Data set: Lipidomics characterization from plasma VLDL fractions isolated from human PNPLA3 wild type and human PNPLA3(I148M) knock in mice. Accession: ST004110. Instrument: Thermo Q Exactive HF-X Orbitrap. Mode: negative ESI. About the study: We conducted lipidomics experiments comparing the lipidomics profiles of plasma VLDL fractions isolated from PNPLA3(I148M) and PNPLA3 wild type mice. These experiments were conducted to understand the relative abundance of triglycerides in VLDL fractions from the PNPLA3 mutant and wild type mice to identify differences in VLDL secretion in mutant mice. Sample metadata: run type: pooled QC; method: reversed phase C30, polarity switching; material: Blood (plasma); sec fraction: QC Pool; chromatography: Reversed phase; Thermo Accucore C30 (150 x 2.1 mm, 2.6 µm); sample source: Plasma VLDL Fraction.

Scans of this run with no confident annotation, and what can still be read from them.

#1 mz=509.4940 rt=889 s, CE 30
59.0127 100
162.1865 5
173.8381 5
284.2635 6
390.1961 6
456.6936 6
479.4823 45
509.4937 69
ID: Ion formula probably C33H65O3-.

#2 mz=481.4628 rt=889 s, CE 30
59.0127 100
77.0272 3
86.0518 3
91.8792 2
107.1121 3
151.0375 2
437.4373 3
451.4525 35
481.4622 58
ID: The ion is C31H61O3-.

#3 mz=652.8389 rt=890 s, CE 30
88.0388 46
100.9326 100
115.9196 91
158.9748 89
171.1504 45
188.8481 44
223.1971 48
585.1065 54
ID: Likely inorganic or metal-containing ion. A better scan would help confirm this.

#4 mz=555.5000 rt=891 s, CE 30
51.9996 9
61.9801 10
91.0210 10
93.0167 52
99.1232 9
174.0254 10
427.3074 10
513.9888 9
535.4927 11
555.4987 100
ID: Ion formula probably C34H67O5-. Another ion of the same compound would help confirm this.

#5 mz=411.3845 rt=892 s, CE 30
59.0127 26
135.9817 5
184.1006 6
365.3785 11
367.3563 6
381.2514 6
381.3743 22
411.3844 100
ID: The ion is C26H51O3-.

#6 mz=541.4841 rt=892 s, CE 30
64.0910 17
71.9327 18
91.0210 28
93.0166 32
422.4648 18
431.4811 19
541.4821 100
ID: The ion is C33H65O5-. Another ion of the same compound would help confirm this. The spectrum may be mixed.

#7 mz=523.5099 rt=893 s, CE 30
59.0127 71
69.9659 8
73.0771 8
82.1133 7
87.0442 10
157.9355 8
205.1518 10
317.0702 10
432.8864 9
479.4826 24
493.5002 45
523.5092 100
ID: The ion is C34H67O3-.

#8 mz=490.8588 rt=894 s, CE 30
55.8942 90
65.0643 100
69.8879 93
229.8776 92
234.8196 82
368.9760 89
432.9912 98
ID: Likely inorganic or metal-containing ion.

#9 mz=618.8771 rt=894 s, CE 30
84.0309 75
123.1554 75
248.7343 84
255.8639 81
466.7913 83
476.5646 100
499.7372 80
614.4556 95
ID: Likely inorganic or metal-containing ion.

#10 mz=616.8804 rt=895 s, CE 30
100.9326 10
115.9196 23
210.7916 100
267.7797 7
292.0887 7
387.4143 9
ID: Likely inorganic or metal-containing ion.

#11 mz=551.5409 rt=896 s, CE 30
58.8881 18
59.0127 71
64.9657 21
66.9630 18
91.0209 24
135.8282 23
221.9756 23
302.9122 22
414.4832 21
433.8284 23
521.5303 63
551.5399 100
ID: Likely inorganic or metal-containing ion.

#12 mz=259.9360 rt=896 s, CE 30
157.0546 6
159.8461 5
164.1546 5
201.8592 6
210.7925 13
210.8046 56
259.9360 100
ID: Likely inorganic or metal-containing ion.

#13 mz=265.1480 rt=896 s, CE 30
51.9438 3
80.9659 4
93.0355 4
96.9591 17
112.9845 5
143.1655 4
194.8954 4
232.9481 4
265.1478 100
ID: Ion formula probably C12H25O4S-. A better scan would help confirm this.

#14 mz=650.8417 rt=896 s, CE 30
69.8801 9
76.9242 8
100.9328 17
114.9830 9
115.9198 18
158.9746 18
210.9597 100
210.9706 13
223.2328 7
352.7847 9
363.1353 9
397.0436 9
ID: Likely inorganic or metal-containing ion.

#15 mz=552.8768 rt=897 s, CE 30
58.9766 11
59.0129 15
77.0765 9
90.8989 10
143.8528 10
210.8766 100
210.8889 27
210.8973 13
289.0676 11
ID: Likely inorganic or metal-containing ion.
